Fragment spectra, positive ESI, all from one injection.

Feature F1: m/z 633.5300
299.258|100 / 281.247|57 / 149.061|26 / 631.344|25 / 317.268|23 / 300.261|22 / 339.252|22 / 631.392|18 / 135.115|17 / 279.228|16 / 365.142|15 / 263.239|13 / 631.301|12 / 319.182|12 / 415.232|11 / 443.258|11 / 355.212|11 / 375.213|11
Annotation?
Tentative composition C36H73O8+. Eluted at 328 s.

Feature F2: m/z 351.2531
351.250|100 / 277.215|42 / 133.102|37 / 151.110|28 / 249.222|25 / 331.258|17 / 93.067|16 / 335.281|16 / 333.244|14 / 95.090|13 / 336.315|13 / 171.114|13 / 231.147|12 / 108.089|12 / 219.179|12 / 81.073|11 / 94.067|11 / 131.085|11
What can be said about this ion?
Composition C21H35O4+; not identified further. Eluted at 334 s.

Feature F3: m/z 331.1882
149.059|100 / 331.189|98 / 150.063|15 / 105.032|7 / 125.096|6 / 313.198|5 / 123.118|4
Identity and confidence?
Likely formula C18H28O4 ([M+Na]+, ion C18H28NaO4+). (p = 0.74). Eluted at 339 s.
Peak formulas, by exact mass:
105.032 = C5H6NaO+
123.118 = C9H15+
125.096 = C8H13O+
149.059 = C9H9O2+
331.189 = C18H28NaO4+ (precursor)

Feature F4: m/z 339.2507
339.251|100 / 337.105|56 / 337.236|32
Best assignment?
Tentative composition C18H36NaO4+. Eluted at 327 s.

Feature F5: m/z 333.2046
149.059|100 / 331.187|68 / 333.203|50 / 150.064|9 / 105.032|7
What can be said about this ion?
Tentative composition C20H29O4+. This scan alone may not settle the call. (p = 0.84). Eluted at 340 s.
Peak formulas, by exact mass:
149.059 = C9H9O2+
333.203 = C20H29O4+ (precursor)

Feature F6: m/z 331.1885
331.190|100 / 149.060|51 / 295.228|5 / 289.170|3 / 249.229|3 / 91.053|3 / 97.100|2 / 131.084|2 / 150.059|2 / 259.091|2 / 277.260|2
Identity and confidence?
Tentative composition C18H28NaO4+. (p = 0.64). Eluted at 341 s.
Peak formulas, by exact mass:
91.053 = C7H7+
149.060 = C9H9O2+
331.190 = C18H28NaO4+ (precursor)

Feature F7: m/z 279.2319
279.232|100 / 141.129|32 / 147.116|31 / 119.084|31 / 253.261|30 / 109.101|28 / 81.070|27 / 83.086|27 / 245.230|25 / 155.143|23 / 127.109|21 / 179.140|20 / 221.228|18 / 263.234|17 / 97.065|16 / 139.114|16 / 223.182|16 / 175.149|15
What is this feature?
Composition C18H31O2+; not identified further. Eluted at 326 s.

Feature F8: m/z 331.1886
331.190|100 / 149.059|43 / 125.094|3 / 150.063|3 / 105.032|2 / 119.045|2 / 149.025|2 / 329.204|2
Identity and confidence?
Tentative composition C18H28NaO4+. (p = 0.76). Eluted at 338 s.
Peak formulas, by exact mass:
105.032 = C5H6NaO+
125.094 = C6H14NaO+
149.059 = C9H9O2+
331.190 = C18H28NaO4+ (precursor)

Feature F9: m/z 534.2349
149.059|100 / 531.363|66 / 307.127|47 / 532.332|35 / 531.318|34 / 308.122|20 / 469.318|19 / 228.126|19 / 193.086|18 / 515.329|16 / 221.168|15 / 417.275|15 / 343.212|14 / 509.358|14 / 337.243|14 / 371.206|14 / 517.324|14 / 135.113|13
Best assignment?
Composition C27H36NO10+; not identified further. This scan alone may not settle the call. Eluted at 341 s.

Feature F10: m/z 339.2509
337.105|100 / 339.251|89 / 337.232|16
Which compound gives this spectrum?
Tentative composition C18H36NaO4+. Eluted at 328 s.

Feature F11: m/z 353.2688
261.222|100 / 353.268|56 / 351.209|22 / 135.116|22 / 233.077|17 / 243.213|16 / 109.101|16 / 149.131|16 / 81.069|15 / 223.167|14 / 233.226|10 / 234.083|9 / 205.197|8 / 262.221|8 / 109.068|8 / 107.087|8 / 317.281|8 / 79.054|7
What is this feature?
Tentatively the lipid MG 18:3 (C21H36O4, [M+H]+). (p = 0.58). Eluted at 325 s.
Peak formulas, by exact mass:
79.054 = C6H7+
81.069 = C6H9+
109.101 = C8H13+
135.116 = C10H15+
233.226 = C17H29+
261.222 = C18H29O+
353.268 = C21H37O4+ (precursor)

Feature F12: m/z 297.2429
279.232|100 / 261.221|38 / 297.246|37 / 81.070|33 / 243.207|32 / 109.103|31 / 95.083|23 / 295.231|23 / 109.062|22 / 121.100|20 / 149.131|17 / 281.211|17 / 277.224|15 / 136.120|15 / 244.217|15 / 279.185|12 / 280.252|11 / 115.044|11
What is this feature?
Composition C18H33O3+; not identified further. Eluted at 332 s.

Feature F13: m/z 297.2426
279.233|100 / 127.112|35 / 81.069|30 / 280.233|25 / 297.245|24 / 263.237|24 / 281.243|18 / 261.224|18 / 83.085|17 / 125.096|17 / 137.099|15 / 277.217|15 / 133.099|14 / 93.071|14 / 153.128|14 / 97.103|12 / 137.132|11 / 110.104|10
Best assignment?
Composition C18H33O3+; not identified further. Eluted at 326 s.

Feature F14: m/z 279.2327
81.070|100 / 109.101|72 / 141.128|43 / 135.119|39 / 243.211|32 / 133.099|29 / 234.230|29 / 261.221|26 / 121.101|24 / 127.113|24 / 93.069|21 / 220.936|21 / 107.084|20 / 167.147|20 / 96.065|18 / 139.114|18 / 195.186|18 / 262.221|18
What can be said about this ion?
Neutral losses: 2 H2O to 243.211. Tentative formulas, best first: C18H31O2+ (42% of fragment height). If C18H31O2+: fragments: 261.221 C18H29O+, 243.211 C18H27+, 141.128 C9H17O+, 121.101 C9H13+, 109.101 C8H13+, 93.069 C7H9+, 81.070 C6H9+. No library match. Eluted at 332 s.

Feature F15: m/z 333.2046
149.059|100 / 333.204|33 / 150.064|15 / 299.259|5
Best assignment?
Likely formula C20H28O4 ([M+H]+, ion C20H29O4+). This scan alone may not settle the call. (p = 0.74). Eluted at 329 s.
Peak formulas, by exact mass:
149.059 = C9H9O2+
333.204 = C20H29O4+ (precursor)

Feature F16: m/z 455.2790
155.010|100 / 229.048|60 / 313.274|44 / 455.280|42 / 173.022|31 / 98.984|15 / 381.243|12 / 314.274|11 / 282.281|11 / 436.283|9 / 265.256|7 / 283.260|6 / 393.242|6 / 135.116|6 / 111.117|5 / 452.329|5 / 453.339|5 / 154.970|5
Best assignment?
Tentatively the lipid LPG O-15:1 (C21H43O8P, [M+H]+). (p = 0.63). Eluted at 341 s.
Peak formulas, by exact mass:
98.984 = H4O4P+
111.117 = C8H15+
155.010 = C3H8O5P+
229.048 = C6H14O7P+
313.274 = C19H37O3+
393.242 = C19H38O6P+
455.280 = C21H44O8P+ (precursor)

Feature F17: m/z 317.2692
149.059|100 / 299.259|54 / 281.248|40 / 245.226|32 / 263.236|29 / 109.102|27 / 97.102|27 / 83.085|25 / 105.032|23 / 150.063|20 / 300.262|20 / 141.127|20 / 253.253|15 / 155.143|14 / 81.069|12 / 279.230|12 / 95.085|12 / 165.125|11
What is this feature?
Likely formula C18H36O4 ([M+H]+, ion C18H37O4+). Class: Fatty Acyls. (p = 0.92). Eluted at 328 s.
Possible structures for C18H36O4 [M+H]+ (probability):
9,10-Dihydroxystearic acid, CCCCCCCCC(O)C(O)CCCCCCCC(=O)O (0.15)
4,14-dihydroxy-octadecanoic acid, CCCCC(O)CCCCCCCCCC(O)CCC(=O)O (0.03)
something else (0.82)
Peak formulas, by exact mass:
81.069 = C6H9+
83.085 = C6H11+
95.085 = C7H11+
97.102 = C7H13+
109.102 = C8H13+
141.127 = C9H17O+
155.143 = C10H19O+
245.226 = C18H29+
253.253 = C17H33O+
263.236 = C18H31O+
281.248 = C18H33O2+
299.259 = C18H35O3+

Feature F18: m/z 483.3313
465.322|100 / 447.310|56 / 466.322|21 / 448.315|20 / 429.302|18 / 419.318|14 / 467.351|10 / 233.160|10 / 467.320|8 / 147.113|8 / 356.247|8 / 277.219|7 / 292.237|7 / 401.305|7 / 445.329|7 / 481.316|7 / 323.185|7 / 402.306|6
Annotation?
Tentative composition C27H47O7+. (p = 0.61). Eluted at 339 s.
Peak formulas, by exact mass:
323.185 = C18H27O5+
401.305 = C26H41O3+
447.310 = C27H43O5+
465.322 = C27H45O6+

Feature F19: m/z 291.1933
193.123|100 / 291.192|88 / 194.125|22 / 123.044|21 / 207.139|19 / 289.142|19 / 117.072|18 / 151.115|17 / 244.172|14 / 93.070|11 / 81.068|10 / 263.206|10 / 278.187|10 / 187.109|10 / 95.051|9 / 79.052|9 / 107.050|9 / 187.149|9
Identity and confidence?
Low-mass fragments fit 93.070 C7H9+. Formula: undetermined. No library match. Eluted at 337 s.

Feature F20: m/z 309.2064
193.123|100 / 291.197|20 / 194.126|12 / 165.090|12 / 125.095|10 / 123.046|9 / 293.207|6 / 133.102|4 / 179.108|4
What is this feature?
Tentatively the lipid FA 18:4;O2 (C18H28O4, [M+H]+). (p = 0.53). Eluted at 339 s.
Peak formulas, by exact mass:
125.095 = C8H13O+
133.102 = C10H13+
165.090 = C10H13O2+
193.123 = C12H17O2+

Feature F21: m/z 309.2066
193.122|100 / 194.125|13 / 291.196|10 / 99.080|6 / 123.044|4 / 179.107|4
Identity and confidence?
Tentatively the lipid FA 18:4;O2 (C18H28O4, [M+H]+). (p = 0.56). Eluted at 338 s.
Peak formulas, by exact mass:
99.080 = C6H11O+
123.044 = C7H7O2+
179.107 = C11H15O2+
193.122 = C12H17O2+
291.196 = C18H27O3+

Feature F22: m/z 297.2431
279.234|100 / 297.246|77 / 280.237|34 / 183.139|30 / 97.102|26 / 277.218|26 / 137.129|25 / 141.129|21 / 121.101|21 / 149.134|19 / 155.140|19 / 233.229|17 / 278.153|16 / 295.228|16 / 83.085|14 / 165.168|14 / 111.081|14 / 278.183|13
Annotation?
Low-mass fragments fit 121.101 C9H13+, 111.081 C7H11O+, 97.102 C7H13+, 83.085 C6H11+. Formula: undetermined. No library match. Eluted at 331 s.

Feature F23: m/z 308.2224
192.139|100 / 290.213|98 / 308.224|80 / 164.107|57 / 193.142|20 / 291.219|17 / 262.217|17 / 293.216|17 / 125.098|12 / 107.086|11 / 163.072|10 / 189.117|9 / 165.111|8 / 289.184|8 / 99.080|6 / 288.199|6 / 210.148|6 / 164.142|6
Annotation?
Composition C18H30NO3+; not identified further. This scan alone may not settle the call. (p = 0.94). Eluted at 333 s.
Peak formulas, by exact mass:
99.080 = C6H11O+
107.086 = C8H11+
164.107 = C10H14NO+
192.139 = C12H18NO+
210.148 = C12H20NO2+
262.217 = C17H28NO+
308.224 = C18H30NO3+ (precursor)

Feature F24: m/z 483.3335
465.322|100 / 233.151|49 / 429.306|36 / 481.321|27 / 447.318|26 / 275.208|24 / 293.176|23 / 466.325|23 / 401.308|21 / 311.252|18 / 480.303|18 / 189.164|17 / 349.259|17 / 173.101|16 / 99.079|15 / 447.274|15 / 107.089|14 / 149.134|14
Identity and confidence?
Tentative composition C27H47O7+. This scan alone may not settle the call. Eluted at 340 s.

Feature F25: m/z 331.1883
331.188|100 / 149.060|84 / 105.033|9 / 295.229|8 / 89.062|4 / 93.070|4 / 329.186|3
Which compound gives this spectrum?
Tentative composition C18H28NaO4+. (p = 0.86). Eluted at 337 s.
Peak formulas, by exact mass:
93.070 = C7H9+
105.033 = C7H5O+
149.060 = C9H9O2+

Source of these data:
Source: Homo sapiens
MS platform: maXis
This injection: material: feces
Project: Danone fermentation study
Accession: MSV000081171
